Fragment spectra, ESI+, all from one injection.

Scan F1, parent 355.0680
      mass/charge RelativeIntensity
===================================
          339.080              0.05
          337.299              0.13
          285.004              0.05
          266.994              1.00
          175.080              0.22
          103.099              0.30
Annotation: Likely siloxane background ion. This scan alone may not settle the call. Confidence 0.93. Elutes at 3365 s.

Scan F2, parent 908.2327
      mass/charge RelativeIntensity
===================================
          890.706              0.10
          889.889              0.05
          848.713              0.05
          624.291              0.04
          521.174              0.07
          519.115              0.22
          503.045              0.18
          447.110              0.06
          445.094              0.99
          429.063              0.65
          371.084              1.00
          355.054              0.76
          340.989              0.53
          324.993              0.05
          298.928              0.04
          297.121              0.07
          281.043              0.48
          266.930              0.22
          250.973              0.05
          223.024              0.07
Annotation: Likely siloxane background ion. This scan alone may not settle the call. Confidence 0.93. Elutes at 3368 s.

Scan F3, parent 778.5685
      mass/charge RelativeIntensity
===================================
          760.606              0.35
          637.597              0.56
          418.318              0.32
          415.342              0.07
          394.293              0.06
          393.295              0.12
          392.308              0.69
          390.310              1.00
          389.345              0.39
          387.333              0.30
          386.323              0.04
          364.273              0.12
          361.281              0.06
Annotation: Tentative composition C45H81NO7P+. This scan alone may not settle the call. Elutes at 3374 s.

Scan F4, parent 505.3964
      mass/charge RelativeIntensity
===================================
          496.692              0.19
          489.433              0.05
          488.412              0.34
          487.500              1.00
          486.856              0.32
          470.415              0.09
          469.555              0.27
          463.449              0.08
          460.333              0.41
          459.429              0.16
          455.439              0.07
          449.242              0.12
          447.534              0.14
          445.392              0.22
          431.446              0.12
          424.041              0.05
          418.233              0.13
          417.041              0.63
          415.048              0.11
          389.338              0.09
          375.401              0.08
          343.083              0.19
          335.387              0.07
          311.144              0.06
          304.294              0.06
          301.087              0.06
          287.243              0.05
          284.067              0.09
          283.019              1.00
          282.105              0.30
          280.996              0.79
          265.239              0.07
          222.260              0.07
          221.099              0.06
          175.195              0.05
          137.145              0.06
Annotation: The ion is C30H53N2O4+. This scan alone may not settle the call. Some main peaks are unassigned, so the spectrum may be mixed. Elutes at 3377 s.

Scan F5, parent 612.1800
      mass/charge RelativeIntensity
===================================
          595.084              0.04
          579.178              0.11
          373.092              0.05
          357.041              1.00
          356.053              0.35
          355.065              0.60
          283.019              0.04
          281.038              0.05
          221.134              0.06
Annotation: Likely siloxane background ion. This scan alone may not settle the call. Confidence 0.93. Elutes at 3382 s.

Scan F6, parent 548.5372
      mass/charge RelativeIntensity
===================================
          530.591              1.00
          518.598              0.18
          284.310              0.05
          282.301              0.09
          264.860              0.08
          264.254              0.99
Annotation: The ion is C36H70NO2+. This scan alone may not settle the call. Some main peaks are unassigned, so the spectrum may be mixed. Elutes at 3388 s.

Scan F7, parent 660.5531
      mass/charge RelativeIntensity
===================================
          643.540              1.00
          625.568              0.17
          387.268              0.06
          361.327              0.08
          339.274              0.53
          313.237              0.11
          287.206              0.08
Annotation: The ion is C41H74NO5+. This scan alone may not settle the call. Some main peaks are unassigned, so the spectrum may be mixed. Elutes at 3393 s.

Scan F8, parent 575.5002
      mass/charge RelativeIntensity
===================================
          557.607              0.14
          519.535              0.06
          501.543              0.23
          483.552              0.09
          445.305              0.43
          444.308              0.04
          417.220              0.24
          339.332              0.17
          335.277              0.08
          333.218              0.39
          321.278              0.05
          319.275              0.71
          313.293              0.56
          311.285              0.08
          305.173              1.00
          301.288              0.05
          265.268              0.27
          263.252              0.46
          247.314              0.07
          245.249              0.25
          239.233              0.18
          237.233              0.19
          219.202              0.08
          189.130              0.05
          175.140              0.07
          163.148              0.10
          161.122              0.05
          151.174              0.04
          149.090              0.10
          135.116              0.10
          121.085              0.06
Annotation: The ion is C37H67O4+. This scan alone may not settle the call. Some main peaks are unassigned, so the spectrum may be mixed. Elutes at 3396 s.

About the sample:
Sample origin: Mus musculus
Instrument: LTQ Orbitrap Velos
Preparation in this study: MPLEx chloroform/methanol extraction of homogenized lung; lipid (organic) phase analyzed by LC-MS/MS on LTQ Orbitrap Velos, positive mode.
Sample metadata: method: lipidomics LC-MS/MS positive mode, LTQ Orbitrap Velos; material: lung; time: 7 days
Dataset: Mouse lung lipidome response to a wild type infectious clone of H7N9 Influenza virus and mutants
Tags: omics, lipidomics, H7N9
